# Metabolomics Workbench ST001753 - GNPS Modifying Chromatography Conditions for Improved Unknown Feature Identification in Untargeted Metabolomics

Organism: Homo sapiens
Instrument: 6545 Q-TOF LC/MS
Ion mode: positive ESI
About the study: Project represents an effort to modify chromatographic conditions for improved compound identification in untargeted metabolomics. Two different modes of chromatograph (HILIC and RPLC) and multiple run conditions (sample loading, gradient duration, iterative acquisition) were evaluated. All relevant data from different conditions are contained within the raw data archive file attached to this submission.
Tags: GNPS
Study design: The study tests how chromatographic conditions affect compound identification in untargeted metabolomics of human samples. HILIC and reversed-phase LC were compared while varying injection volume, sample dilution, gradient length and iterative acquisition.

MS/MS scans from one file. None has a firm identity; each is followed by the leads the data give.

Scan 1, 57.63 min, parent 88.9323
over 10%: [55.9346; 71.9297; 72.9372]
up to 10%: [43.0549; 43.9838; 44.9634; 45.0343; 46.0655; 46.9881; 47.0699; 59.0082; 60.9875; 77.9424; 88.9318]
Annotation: Reads as inorganic or metal-containing ion. Estimated probability 0.80.

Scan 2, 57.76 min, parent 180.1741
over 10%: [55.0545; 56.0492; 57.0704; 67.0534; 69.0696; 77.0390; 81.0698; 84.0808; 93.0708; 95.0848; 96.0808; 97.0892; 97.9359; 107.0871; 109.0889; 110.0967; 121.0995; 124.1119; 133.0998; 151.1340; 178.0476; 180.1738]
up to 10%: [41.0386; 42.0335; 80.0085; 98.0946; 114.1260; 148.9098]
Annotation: Ion formula probably C12H22N+. Estimated probability 0.65.
Peaks: m/z 41.0386 C3H5+; m/z 42.0335 C2H4N+; m/z 55.0545 C4H7+; m/z 56.0492 C3H6N+; m/z 57.0704 C4H9+; m/z 67.0534 C5H7+; m/z 69.0696 C5H9+; m/z 77.0390 C6H5+; m/z 81.0698 C6H9+ (loss of C6H13N); m/z 84.0808 C5H10N+ (loss of C7H12); m/z 95.0848 C7H11+ (loss of C5H11N); m/z 96.0808 C6H10N+ (loss of C6H12); m/z 110.0967 C7H12N+ (loss of C5H10); m/z 124.1119 C8H14N+ (loss of C4H8); m/z 180.1738 C12H22N+ (precursor)

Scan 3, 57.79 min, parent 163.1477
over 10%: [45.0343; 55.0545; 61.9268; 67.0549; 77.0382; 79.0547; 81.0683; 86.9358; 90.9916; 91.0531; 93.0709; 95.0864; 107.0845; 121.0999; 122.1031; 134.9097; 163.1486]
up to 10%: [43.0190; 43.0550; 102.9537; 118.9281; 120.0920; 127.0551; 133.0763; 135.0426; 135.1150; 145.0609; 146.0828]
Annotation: Ion formula probably C12H19+. This ion alone may not settle the call. Estimated probability 0.85.
Peaks: m/z 43.0550 C3H7+; m/z 55.0545 C4H7+; m/z 67.0549 C5H7+ (loss of C7H12); m/z 77.0382 C6H5+ (loss of C6H14); m/z 79.0547 C6H7+ (loss of C6H12); m/z 91.0531 C7H7+ (loss of C5H12); m/z 107.0845 C8H11+ (loss of C4H8); m/z 121.0999 C9H13+ (loss of C3H6); m/z 163.1486 C12H19+ (precursor)

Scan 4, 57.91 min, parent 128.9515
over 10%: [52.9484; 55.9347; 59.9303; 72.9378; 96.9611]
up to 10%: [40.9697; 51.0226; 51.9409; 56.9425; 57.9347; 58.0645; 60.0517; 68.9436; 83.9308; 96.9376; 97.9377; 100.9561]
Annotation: Reads as inorganic or metal-containing ion. Estimated probability 0.80.

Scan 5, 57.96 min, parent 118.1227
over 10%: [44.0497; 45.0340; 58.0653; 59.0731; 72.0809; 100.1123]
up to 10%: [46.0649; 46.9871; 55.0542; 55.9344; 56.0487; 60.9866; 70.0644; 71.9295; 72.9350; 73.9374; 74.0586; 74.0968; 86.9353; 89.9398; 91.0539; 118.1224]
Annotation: [M+H]+ of C6H15NO, probably N,N-Diethylethanolamine, CCN(CC)CCO. Class: Organonitrogen compounds. Estimated probability 0.80.
Peaks: m/z 44.0497 C2H6N+ (loss of C4H10O); m/z 45.0340 C2H5O+ (loss of C4H11N); m/z 58.0653 C3H8N+ (loss of C3H8O); m/z 72.0809 C4H10N+ (loss of C2H6O); m/z 74.0968 C4H12N+ (loss of C2H4O); m/z 100.1123 C6H14N+ (loss of H2O); m/z 118.1224 C6H16NO+ (precursor)
Structure candidates for C6H15NO [M+H]+, most likely first: N,N-Diethylethanolamine, CCN(CC)CCO: 0.80; not listed: 0.20

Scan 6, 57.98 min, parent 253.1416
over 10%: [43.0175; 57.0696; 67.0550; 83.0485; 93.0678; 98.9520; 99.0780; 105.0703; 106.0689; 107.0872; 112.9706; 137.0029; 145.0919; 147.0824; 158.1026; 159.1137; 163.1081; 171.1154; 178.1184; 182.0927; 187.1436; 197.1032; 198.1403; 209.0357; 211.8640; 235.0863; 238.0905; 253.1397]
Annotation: Small ions: 57.0696 C4H9+, 43.0175 C2H3O+. No formula scored well. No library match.

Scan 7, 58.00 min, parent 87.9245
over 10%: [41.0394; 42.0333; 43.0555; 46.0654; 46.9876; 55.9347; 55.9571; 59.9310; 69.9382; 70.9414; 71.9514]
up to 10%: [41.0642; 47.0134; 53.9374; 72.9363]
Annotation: No formula scored well. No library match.

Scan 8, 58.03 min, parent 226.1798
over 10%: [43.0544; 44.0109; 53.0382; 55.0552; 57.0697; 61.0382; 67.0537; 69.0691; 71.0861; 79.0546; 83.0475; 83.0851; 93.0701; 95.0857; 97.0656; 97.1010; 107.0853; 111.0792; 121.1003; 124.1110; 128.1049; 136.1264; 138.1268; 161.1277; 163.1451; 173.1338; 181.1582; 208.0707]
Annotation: Ion formula probably C13H24NO2+. Estimated probability 0.90.
Peaks: m/z 43.0544 C3H7+; m/z 53.0382 C4H5+; m/z 57.0697 C4H9+; m/z 67.0537 C5H7+; m/z 69.0691 C5H9+; m/z 71.0861 C5H11+; m/z 79.0546 C6H7+; m/z 83.0851 C6H11+; m/z 93.0701 C7H9+; m/z 95.0857 C7H11+; m/z 97.0656 C6H9O+; m/z 97.1010 C7H13+; m/z 107.0853 C8H11+; m/z 121.1003 C9H13+; m/z 124.1110 C8H14N+; m/z 138.1268 C9H16N+ (loss of C4H8O2); m/z 181.1582 C12H21O+ (loss of CH3NO)
